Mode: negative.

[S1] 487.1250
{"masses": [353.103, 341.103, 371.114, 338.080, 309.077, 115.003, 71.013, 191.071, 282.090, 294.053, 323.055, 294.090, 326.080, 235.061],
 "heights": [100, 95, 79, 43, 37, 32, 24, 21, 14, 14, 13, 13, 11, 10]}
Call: Ion formula C24H23O11-; adduct and structure open. Elutes at 5.2 min. CE 30.

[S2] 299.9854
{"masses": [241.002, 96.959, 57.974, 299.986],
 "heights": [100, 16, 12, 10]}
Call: Best ion formula, uncertain: C7H10NO8S2-. Elutes at 5.3 min. CE 30.
Candidates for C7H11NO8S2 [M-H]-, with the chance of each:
  N#CSC1OC(COS(=O)(=O)O)C(O)C(O)C1O (in silico): 0.11
  not listed: 0.89
Peaks:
  m/z 57.974 CNS-
  m/z 96.959 HO4S-
  m/z 241.002 C6H9O8S-
  m/z 299.986 C7H10NO8S2- (precursor)

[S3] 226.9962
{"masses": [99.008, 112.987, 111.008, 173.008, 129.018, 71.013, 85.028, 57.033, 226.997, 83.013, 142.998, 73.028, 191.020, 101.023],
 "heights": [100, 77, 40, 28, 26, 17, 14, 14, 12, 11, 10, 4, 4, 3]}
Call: Likely formula C6H9ClO7 ([M-H]-, ion C6H8ClO7-). Elutes at 5.4 min. CE 30.
Candidates, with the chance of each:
  O=C1OC(C(O)CO)C2(O)OC12O as [M+Cl]-: 0.08
  5-[(1S)-1,2-dihydroxyethyl]-4-hydroperoxyoxolane-2,3-dione, O=C1OC(C(O)CO)C(OO)C1=O as [M+Cl]-: 0.07
  5-[(1S)-1,2-dihydroxyethyl]-3,3-dihydroxyoxolane-2,4-dione, O=C1OC(C(O)CO)C(=O)C1(O)O as [M+Cl]-: 0.06
  O=C(O)C(O)C(O)C(Cl)C(O)C(=O)O as [M-H]- (in silico): 0.04
  not listed: 0.75
Peaks:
  m/z 57.033 C3H5O-
  m/z 71.013 C3H3O2-
  m/z 73.028 C3H5O2-
  m/z 83.013 C4H3O2-
  m/z 85.028 C4H5O2-
  m/z 99.008 C4H3O3-
  m/z 111.008 C5H3O3-
  m/z 112.987 C4HO4-
  m/z 129.018 C5H5O4-
  m/z 142.998 C5H3O5-
  m/z 173.008 C6H5O6-
  m/z 191.020 C6H7O7-
  m/z 226.997 C6H8ClO7- (precursor)

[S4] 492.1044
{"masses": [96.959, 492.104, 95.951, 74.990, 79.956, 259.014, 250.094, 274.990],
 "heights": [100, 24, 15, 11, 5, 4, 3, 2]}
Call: Likely (Methylsulfinyl)octyl glucosinolate, C[S+]([O-])CCCCCCCCC(=NOS(=O)(=O)O)SC1OC(CO)C(O)C(O)C1O or a close isomer (C16H31NO10S3, [M-H]-). Likely class: Organooxygen compounds. Elutes at 5.4 min. CE 30.
Candidates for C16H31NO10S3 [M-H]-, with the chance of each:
  (Methylsulfinyl)octyl glucosinolate, C[S+]([O-])CCCCCCCCC(=NOS(=O)(=O)O)SC1OC(CO)C(O)C(O)C1O: 0.34
  not listed: 0.66
Peaks:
  m/z 74.990 C2H3OS-
  m/z 96.959 HO4S-
  m/z 492.104 C16H30NO10S3- (precursor)

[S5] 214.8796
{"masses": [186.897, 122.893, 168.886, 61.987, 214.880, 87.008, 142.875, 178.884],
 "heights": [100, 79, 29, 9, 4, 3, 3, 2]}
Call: Reads as inorganic or metal-containing ion. Elutes at 5.2 min. CE 30.

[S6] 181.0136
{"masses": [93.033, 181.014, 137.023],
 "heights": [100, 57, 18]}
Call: Likely formula C8H6O5 ([M-H]-, ion C8H5O5-). Elutes at 5.0 min. CE 30.
Candidates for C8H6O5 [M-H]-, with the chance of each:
  2-hydroxyisophthalic acid, O=C(O)c1cccc(C(=O)O)c1O: 0.22
  4-Hydroxyisophthalic acid, O=C(O)c1ccc(O)c(C(=O)O)c1: 0.08
  5-Hydroxyisophthalic acid, O=C(O)c1cc(O)cc(C(=O)O)c1: 0.07
  3-Hydroxyphthalic acid, O=C(O)c1cccc(O)c1C(=O)O: 0.06
  2-Hydroxyterephthalic acid, O=C(O)c1ccc(C(=O)O)c(O)c1: 0.05
  not listed: 0.52
Peaks:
  m/z 93.033 C6H5O-
  m/z 137.023 C7H5O3-
  m/z 181.014 C8H5O5- (precursor)

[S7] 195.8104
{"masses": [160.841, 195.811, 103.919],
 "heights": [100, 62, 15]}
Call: Reads as inorganic or metal-containing ion. Elutes at 5.2 min. CE 30.

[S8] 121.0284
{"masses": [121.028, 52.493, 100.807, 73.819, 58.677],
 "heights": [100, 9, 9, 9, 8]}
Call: Best ion formula, uncertain: C7H5O2-. Possibly formed in the source. Elutes at 5.1 min. CE 30.

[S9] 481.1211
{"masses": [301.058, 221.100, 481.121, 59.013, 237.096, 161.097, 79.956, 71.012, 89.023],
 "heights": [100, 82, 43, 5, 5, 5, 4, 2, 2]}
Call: Neutral losses: C6H12O6 to 301.058. Fragments with one fitting formula: 59.013 C2H3O2-. No formula scored well. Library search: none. Elutes at 5.4 min. CE 30.

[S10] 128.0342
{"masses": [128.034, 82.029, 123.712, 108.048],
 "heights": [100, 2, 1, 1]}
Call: Ion formula C5H6NO3-; adduct and structure open. This scan alone may not settle the call. Elutes at 5.2 min. CE 30.

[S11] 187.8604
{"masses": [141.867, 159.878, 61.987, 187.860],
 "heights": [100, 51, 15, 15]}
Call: Reads as inorganic or metal-containing ion. Elutes at 5.2 min. CE 30.

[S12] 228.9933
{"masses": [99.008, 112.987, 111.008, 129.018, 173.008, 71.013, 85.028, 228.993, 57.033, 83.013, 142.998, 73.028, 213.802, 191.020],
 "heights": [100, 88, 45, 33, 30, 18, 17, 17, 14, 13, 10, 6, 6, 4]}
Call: Best ion formula, uncertain: C6H8ClO7-. What was isolated is the M+2 isotope of that ion. Elutes at 5.1 min. CE 30.

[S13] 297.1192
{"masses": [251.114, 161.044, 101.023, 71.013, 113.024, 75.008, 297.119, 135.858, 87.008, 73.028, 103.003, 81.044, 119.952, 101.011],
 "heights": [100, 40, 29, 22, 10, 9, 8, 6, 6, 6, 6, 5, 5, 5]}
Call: Ion formula C11H21O9-; adduct and structure open. Elutes at 5.1 min. CE 30.
Peaks:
  m/z 71.013 C3H3O2-
  m/z 73.028 C3H5O2-
  m/z 75.008 C2H3O3-
  m/z 87.008 C3H3O3-
  m/z 101.023 C4H5O3-
  m/z 103.003 C3H3O4-
  m/z 113.024 C5H5O3-
  m/z 161.044 C6H9O5-
  m/z 297.119 C11H21O9- (precursor)

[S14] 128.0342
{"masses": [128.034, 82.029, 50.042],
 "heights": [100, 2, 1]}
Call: Best ion formula, uncertain: C5H6NO3-. This scan alone may not settle the call. Elutes at 5.1 min. CE 30.
Peaks:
  m/z 82.029 C4H4NO-
  m/z 128.034 C5H6NO3- (precursor)

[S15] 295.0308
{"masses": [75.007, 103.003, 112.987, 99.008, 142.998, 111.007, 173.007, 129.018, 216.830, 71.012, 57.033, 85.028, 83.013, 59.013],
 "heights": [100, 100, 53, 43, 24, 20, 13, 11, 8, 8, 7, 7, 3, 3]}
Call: Likely formula C9H12O11 ([M-H]-, ion C9H11O11-). Elutes at 5.1 min. CE 30.
Peaks:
  m/z 57.033 C3H5O-
  m/z 71.012 C3H3O2-
  m/z 75.007 C2H3O3-
  m/z 85.028 C4H5O2-
  m/z 99.008 C4H3O3-
  m/z 103.003 C3H3O4-
  m/z 111.007 C5H3O3-
  m/z 112.987 C4HO4-
  m/z 129.018 C5H5O4-
  m/z 142.998 C5H3O5-
  m/z 173.007 C6H5O6-

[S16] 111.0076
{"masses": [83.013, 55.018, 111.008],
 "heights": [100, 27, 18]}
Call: Likely formula C5H4O3 ([M-H]-, ion C5H3O3-). This scan alone may not settle the call. Elutes at 5.0 min. CE 30.
Candidates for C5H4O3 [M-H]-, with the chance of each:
  3-hydroxy-2H-pyran-2-one, O=c1occcc1O: 0.22
  3-Hydroxy-4H-pyran-4-one, O=c1ccocc1O: 0.03
  not listed: 0.75
Peaks:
  m/z 55.018 C3H3O-
  m/z 83.013 C4H3O2-
  m/z 111.008 C5H3O3- (precursor)

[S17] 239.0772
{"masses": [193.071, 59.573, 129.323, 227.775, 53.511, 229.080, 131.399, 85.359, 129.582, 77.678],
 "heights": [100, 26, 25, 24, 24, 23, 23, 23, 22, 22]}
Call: Best ion formula, uncertain: C8H15O8-. This scan alone may not settle the call. Much of the strong signal is not assigned to this ion. Elutes at 5.2 min. CE 30.

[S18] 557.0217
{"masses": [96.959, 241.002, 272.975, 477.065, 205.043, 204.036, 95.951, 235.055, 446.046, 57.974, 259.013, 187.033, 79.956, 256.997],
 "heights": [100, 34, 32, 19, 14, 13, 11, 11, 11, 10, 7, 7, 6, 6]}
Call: Best ion formula, uncertain: C17H21N2O13S3-. Elutes at 5.2 min. CE 30.
Candidates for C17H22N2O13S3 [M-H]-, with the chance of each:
  COn1cc(CC(=NOS(=O)(=O)O)SC2OC(CO)C(O)C(OS(=O)(=O)O)C2O)c2ccccc21 (in silico): 0.15
  not listed: 0.85
Peaks:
  m/z 57.974 CNS-
  m/z 96.959 HO4S-
  m/z 204.036 C3H10NO9-
  m/z 477.065 C17H21N2O10S2-

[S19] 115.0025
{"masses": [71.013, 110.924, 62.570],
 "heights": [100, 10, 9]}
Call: Likely formula C4H4O4 ([M-H]-, ion C4H3O4-). This scan alone may not settle the call. Elutes at 5.4 min. CE 30.
Candidates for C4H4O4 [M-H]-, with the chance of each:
  Fumaric acid, O=C(O)C=CC(=O)O: 0.15
  5,5-dihydroxyfuran-2-one, O=C1C=CC(O)(O)O1: 0.09
  2-formyl-3-hydroxyprop-2-enoic acid, O=CC(=CO)C(=O)O: 0.07
  3-hydroxy-4-oxobut-2-enoic acid, O=CC(O)=CC(=O)O: 0.06
  not listed: 0.63
Peaks:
  m/z 71.013 C3H3O2-

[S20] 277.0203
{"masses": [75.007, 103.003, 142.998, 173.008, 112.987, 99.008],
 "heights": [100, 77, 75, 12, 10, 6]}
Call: Likely formula C9H10O10 ([M-H]-, ion C9H9O10-). Elutes at 5.1 min. CE 30.
Peaks:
  m/z 75.007 C2H3O3-
  m/z 99.008 C4H3O3-
  m/z 103.003 C3H3O4-
  m/z 112.987 C4HO4-
  m/z 142.998 C5H3O5-
  m/z 173.008 C6H5O6-

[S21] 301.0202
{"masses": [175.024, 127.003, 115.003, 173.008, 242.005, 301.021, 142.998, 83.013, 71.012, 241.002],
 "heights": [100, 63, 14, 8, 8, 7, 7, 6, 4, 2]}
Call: Ion formula C11H9O10-; adduct and structure open. This ion alone may not settle the call. Elutes at 5.2 min. CE 30.

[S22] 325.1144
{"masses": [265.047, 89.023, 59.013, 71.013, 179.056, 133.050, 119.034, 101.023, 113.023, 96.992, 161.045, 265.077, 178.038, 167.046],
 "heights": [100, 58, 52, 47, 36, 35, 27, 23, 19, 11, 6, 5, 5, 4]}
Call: Ion formula C12H21O10-; adduct and structure open. Elutes at 5.4 min. CE 30.
Peaks:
  m/z 59.013 C2H3O2-
  m/z 71.013 C3H3O2-
  m/z 89.023 C3H5O3-
  m/z 96.992 C4HO3-
  m/z 101.023 C4H5O3-
  m/z 113.023 C5H5O3-
  m/z 119.034 C4H7O4-
  m/z 133.050 C5H9O4-
  m/z 161.045 C6H9O5-
  m/z 179.056 C6H11O6-

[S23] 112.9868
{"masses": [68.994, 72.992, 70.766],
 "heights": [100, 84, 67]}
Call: Best ion formula, uncertain: C4HO4-. This scan alone may not settle the call. Elutes at 5.3 min. CE 30.

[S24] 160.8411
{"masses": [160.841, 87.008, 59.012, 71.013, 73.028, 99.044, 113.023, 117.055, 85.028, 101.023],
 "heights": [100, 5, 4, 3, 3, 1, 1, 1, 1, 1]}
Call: No formula scored well. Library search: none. Elutes at 5.2 min. CE 30.

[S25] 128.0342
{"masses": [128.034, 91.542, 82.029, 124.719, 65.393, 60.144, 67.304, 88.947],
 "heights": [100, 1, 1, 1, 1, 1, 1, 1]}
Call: Best ion formula, uncertain: C5H6NO3-. This scan alone may not settle the call. Elutes at 5.2 min. CE 30.

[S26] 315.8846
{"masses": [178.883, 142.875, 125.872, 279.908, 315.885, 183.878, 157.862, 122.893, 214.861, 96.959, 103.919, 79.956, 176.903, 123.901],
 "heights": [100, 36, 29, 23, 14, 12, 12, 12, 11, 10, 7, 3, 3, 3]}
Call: Reads as inorganic or metal-containing ion. Elutes at 5.3 min. CE 30.

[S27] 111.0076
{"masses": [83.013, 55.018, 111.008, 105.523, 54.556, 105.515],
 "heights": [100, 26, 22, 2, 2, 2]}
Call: Likely formula C5H4O3 ([M-H]-, ion C5H3O3-). This scan alone may not settle the call. Elutes at 5.4 min. CE 30.
Candidates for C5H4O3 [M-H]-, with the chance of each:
  3-hydroxy-2H-pyran-2-one, O=c1occcc1O: 0.12
  2-hydroxyfuran-3-carbaldehyde, O=Cc1ccoc1O: 0.05
  5-hydroxyfuran-2-carbaldehyde, O=Cc1ccc(O)o1: 0.05
  3-hydroxyfuran-2-carbaldehyde, O=Cc1occc1O: 0.04
  5-hydroxycyclopent-3-ene-1,2-dione, O=C1C=CC(O)C1=O (in silico): 0.03
  not listed: 0.71
Peaks:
  m/z 55.018 C3H3O-
  m/z 83.013 C4H3O2-
  m/z 111.008 C5H3O3- (precursor)

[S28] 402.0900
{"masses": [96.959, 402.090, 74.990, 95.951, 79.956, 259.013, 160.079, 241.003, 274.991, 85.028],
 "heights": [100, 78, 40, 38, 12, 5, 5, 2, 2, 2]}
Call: [M-H]- of C13H25NO9S2; a weak lead is n-Hexyl glucosinolate, CCCCCCC(=NOS(=O)(=O)O)SC1OC(CO)C(O)C(O)C1O or something close to it. Likely class: Organooxygen compounds. Elutes at 5.3 min. CE 30.
Candidates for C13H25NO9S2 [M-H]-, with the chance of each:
  3-Methylpentyl glucosinolate, CCC(C)CCC(=NOS(=O)(=O)O)SC1OC(CO)C(O)C(O)C1O: 0.12
  n-Hexyl glucosinolate, CCCCCCC(=NOS(=O)(=O)O)SC1OC(CO)C(O)C(O)C1O: 0.11
  4-Methylpentyl glucosinolate, CC(C)CCCC(=NOS(=O)(=O)O)SC1OC(CO)C(O)C(O)C1O: 0.07
  not listed: 0.70
Peaks:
  m/z 74.990 C2H3OS-
  m/z 96.959 HO4S-
  m/z 160.079 C7H14NOS-
  m/z 259.013 C6H11O9S-
  m/z 402.090 C13H24NO9S2- (precursor)

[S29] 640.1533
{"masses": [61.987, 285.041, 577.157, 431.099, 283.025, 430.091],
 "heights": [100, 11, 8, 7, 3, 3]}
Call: Ranked ion formulas (unconfirmed): C27H30NO17-, score 0.45; C24H34NO17S-, score 0.24. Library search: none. Elutes at 5.1 min. CE 30.

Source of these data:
Species: Arabidopsis thaliana
Instrument: Thermo Q Exactive HF hybrid Orbitrap
This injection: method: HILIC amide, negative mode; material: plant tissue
Dataset: Arabidopsis Nit1 knockout metabolomics
